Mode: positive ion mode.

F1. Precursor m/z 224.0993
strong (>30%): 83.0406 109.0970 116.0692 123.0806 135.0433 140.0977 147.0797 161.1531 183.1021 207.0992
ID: Low-mass fragments fit 116.0692 C5H10NO2+. Elutes at 2.0 min.

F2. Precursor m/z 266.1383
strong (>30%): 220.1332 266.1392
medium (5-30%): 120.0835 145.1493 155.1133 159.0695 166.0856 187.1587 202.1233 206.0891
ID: Tentative composition C14H20NO4+. Elutes at 2.2 min.

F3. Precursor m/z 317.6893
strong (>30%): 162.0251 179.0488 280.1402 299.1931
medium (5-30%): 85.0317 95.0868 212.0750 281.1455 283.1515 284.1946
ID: Low-mass fragments fit 95.0868 C7H11+. Elutes at 3.4 min.

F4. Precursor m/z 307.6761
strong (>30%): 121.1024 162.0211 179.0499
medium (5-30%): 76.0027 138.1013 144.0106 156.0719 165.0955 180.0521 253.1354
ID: Unassigned. Elutes at 3.5 min.

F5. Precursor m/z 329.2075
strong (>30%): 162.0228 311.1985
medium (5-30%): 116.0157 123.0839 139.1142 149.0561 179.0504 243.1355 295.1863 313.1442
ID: Mass differences fit H2O to 311.1985. Elutes at 3.5 min.

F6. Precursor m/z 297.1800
strong (>30%): 109.1028 [C8H13+ loss of C7H12N2O4] 129.0654 [C5H9N2O2+ loss of C10H16O2] 130.0511 [C5H8NO3+ loss of C10H17NO] 147.0775 [C5H11N2O3+ loss of C10H14O] 151.1134 [C10H15O+ loss of C5H10N2O3] 297.1782 [C15H25N2O4+ (precursor)]
medium (5-30%): 152.1142 162.0206 279.1920 280.1614
ID: Likely formula C15H24N2O4 ([M+H]+, ion C15H25N2O4+). Confidence 0.74. Elutes at 3.6 min.

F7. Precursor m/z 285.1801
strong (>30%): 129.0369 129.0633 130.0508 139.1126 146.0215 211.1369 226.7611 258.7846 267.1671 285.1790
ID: Composition C14H25N2O4+; not identified further. This scan alone may not settle the call. Some main peaks are unassigned, so the spectrum may be mixed. Elutes at 3.8 min.

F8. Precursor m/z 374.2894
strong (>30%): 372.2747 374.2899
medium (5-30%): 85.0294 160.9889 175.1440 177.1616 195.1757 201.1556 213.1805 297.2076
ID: Low-mass fragments fit 85.0294 C4H5O2+. Elutes at 4.3 min.

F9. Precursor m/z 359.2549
strong (>30%): 130.0504 [C5H8NO3+] 147.0784 [C5H11N2O3+] 341.2443 [C18H33N2O4+ loss of H2O] 359.2557 [C18H35N2O5+ (precursor)]
medium (5-30%): 101.0716 [C4H9N2O+] 129.0658 [C5H9N2O2+] 177.1636 [C13H21+ loss of C5H14N2O5] 195.1756 [C13H23O+ loss of C5H12N2O4] 212.2026 [C13H26NO+ loss of C5H9NO4] 342.2348
ID: Tentative composition C18H35N2O5+. Confidence 0.81. Elutes at 4.6 min.

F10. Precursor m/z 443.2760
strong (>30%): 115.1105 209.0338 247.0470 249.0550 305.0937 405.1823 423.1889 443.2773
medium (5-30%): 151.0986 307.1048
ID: No confident match or formula. Elutes at 7.6 min.

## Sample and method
Organism or sample type: Homo sapiens
MS platform: maXis
Study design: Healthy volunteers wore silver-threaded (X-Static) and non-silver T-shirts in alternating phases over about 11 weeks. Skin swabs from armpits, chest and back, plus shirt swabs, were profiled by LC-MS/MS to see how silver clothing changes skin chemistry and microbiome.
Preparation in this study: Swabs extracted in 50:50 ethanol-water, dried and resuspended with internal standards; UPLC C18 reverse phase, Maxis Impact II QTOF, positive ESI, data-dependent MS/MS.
Sample: time: Week 11; clinical group: healthy; method: reverse phase C18, positive ESI, Maxis Impact II; material: skin swab, armpit
Data set: Lululemon clothes study
Tags: clothes, beauty
MassIVE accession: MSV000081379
